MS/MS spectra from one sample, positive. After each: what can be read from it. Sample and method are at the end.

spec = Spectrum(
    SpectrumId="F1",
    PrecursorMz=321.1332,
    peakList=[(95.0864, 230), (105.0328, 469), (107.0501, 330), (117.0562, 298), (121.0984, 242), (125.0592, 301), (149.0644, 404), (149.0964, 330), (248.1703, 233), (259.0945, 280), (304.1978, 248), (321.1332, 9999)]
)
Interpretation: Ion C15H22NaO6+, likely [M+Na]+ of C15H22O6; structure open. Likely class: Benzene and substituted derivatives. A better scan would help confirm this. Confidence 0.87. Retention 4.1 min.
Annotated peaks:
  m/z 321.1332 C15H22NaO6+ (precursor)
  m/z 259.0945 C13H16NaO4+
  m/z 149.0964 C10H13O+
  m/z 117.0562 C5H9O3+
  m/z 107.0501 C7H7O+
  m/z 95.0864 C7H11+
Chance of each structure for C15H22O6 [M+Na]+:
  2-[2-[2-(2-hydroxyethoxy)ethoxy]ethoxy]ethyl benzoate, O=C(OCCOCCOCCOCCO)c1ccccc1, p=0.41
  none of these, p=0.59

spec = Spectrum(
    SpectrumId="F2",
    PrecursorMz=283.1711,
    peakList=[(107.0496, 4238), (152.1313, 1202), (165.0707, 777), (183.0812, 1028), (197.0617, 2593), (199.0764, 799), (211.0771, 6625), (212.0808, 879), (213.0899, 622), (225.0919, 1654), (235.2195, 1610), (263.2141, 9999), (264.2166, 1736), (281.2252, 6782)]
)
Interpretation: Ion formula probably C19H23O2+. A better scan would help confirm this. Some main peaks are unassigned, so the spectrum may be mixed. Retention 4.1 min.

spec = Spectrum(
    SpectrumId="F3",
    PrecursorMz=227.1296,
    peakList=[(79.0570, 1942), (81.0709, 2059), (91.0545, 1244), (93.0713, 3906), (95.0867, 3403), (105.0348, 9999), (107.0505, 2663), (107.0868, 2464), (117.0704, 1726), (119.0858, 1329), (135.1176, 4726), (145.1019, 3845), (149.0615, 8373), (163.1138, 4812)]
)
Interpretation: Ion C12H19O4+, likely [M+H]+ of C12H18O4; structure open. A better scan would help confirm this. Confidence 0.86. Retention 4.1 min.
Annotated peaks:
  m/z 163.1138 C11H15O+
  m/z 149.0615 C9H9O2+
  m/z 145.1019 C11H13+
  m/z 135.1176 C10H15+
  m/z 119.0858 C9H11+
  m/z 117.0704 C9H9+
  m/z 107.0868 C8H11+
  m/z 107.0505 C7H7O+
  m/z 105.0348 C7H5O+
  m/z 95.0867 C7H11+
  m/z 93.0713 C7H9+
  m/z 91.0545 C7H7+
  m/z 81.0709 C6H9+

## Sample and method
Source: Homo sapiens
Instrument: maXis
Preparation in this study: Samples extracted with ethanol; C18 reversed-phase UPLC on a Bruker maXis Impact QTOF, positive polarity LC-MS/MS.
Clinical group: healthy late preterm infant
Method: C18 RP-UPLC maXis Impact positive mode
Material: feces
